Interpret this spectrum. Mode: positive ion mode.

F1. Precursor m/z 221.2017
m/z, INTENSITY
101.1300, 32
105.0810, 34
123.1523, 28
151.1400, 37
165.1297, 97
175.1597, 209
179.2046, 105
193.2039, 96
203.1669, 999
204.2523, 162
Ion formula probably C14H25N2+. Confidence 0.53. RT = 841 s.
Peak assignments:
203.1669 C14H21N+•

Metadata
MS platform: LTQ Velos ETD
Study design: Cerebrospinal fluid from patients with undiagnosed diseases, their relatives and a reference population of people with no known metabolic disease was analysed by lipidomics and metabolomics. Each patient is compared against the reference population to find outlying metabolites and lipids.
Sample: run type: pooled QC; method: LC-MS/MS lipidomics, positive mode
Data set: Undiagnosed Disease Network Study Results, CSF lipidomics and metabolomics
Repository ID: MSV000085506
